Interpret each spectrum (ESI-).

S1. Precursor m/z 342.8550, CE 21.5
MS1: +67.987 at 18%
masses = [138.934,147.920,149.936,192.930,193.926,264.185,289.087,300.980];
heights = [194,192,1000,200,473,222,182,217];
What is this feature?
Reads as inorganic or metal-containing ion. Observed at 17.3 min.

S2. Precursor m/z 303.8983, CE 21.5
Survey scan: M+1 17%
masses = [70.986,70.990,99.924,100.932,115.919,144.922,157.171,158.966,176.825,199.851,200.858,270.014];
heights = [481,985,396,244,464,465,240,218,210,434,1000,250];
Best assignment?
Reads as inorganic or metal-containing ion. This scan alone may not settle the call. Observed at 17.3 min.

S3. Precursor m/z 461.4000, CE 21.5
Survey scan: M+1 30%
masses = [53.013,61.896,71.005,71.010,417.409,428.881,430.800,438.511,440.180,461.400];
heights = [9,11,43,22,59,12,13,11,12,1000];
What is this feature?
Tentative composition C30H53O3-. Observed at 17.4 min.

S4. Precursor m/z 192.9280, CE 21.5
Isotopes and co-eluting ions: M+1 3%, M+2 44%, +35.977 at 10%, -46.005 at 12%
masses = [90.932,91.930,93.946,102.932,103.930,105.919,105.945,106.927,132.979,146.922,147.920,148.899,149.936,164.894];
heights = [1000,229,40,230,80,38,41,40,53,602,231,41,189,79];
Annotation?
Reads as inorganic or metal-containing ion. Observed at 17.4 min.

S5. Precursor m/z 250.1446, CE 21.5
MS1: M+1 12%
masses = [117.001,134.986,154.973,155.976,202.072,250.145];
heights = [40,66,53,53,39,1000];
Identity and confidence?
Reads as inorganic or metal-containing ion. This scan alone may not settle the call. Observed at 17.4 min.

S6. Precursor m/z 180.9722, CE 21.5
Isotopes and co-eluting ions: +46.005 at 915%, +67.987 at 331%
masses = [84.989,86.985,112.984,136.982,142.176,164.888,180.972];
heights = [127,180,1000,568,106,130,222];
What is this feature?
Reads as inorganic or metal-containing ion. Observed at 17.4 min.

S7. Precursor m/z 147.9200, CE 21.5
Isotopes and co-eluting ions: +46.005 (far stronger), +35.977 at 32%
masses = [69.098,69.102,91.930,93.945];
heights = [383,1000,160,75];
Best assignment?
Reads as inorganic or metal-containing ion. This scan alone may not settle the call. Observed at 17.4 min.

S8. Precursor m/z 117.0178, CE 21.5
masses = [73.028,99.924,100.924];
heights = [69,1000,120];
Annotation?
Reads as inorganic or metal-containing ion. The spectrum may be mixed. Observed at 17.5 min.

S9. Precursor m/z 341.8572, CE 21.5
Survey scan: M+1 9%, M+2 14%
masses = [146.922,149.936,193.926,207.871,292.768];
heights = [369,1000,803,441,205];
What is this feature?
Reads as inorganic or metal-containing ion. Observed at 17.5 min.

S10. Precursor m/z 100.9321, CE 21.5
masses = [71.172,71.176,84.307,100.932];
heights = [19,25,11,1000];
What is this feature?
Reads as inorganic or metal-containing ion. This scan alone may not settle the call. Observed at 17.5 min.

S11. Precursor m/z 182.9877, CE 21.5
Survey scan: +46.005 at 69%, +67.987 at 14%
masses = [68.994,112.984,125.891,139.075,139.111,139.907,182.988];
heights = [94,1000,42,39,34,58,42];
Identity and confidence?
Reads as inorganic or metal-containing ion. This scan alone may not settle the call. Observed at 17.5 min.

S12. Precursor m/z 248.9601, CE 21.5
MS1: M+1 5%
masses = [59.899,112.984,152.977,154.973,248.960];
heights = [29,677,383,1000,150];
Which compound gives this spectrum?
Reads as inorganic or metal-containing ion. Observed at 17.5 min.

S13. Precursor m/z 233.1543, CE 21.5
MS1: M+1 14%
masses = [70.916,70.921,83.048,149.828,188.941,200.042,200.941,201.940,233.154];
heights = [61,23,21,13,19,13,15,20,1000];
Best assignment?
Reads as inorganic or metal-containing ion. Observed at 17.5 min.

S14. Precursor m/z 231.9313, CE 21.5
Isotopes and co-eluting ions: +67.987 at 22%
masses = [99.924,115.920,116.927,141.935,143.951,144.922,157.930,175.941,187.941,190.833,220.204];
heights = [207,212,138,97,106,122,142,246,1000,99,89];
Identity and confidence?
Reads as inorganic or metal-containing ion. Observed at 17.5 min.

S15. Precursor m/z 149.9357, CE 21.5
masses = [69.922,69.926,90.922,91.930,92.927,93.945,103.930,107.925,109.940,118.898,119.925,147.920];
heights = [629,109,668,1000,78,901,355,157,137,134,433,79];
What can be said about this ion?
Reads as inorganic or metal-containing ion. Observed at 17.6 min.

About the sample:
Organism or sample type: Solanum lycopersicum
Instrument: Thermo Q Exactive Plus Orbitrap
Extract: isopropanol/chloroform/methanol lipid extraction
Treatment: hypoxia (48 h waterlogging)
Method: C30 reversed phase, negative mode
Material: roots
Strain: Moneymaker
Sample: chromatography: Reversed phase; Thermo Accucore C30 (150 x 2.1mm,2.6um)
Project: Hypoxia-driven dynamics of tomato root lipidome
